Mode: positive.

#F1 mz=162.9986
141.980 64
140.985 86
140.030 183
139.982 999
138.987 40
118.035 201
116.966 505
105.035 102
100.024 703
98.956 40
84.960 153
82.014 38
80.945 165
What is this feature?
Reads as inorganic or metal-containing ion. Confidence 0.80. Retention 4.5 min.

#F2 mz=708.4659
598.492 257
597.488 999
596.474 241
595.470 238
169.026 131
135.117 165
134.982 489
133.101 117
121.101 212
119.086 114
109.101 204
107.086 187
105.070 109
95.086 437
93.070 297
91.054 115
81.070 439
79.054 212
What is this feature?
By mass alone: 135.117 C10H15+, 133.101 C10H13+, 121.101 C9H13+, 119.086 C9H11+, 109.101 C8H13+, 107.086 C8H11+, 105.070 C8H9+, 95.086 C7H11+, 93.070 C7H9+, 91.054 C7H7+, 81.070 C6H9+, 79.054 C6H7+. Retention 5.5 min.

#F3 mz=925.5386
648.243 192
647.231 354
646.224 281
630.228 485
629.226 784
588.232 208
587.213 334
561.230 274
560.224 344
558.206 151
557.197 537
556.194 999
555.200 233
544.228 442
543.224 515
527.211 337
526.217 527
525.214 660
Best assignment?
Unknown. Retention 5.8 min.

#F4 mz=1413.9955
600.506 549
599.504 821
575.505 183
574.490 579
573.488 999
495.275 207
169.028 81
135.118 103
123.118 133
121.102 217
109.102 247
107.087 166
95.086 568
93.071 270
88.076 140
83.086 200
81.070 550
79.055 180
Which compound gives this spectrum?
By mass alone: 135.118 C10H15+, 123.118 C9H15+, 95.086 C7H11+, 93.071 C7H9+, 88.076 C4H10NO+, 83.086 C6H11+, 81.070 C6H9+, 79.055 C6H7+. Retention 5.9 min.

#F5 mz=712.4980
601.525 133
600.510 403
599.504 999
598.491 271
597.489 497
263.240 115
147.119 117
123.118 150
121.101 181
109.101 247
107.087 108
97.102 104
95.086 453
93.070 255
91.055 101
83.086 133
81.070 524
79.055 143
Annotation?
[M+H]+ of C40H71O8P; a weak lead is CCCCCC=CCC=CCCCCCCCC(=O)OCC(COP(=O)(O)OC)OC(=O)CCCCCCCC=CCC=CCCCCC or something close to it. What was isolated is the M+1 isotope of that ion. Confidence 0.51. Retention 6.7 min.

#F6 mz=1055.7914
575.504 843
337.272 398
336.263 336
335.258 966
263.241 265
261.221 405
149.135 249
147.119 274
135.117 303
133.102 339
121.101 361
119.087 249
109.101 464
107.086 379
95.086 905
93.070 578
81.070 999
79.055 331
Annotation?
By mass alone: 135.117 C10H15+, 133.102 C10H13+, 121.101 C9H13+, 109.101 C8H13+, 107.086 C8H11+, 95.086 C7H11+, 93.070 C7H9+, 81.070 C6H9+, 79.055 C6H7+. Retention 6.8 min.

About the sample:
Source: Zea mays
Acquired on: Q-Exactive
Preparation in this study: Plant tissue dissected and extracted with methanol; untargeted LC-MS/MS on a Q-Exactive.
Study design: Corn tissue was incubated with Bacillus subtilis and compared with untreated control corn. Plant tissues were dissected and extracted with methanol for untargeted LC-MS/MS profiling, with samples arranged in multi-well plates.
Sample: extract: methanol; material: corn plant tissue; treatment: untreated control
Study: Corn-Bacillus Interaction V
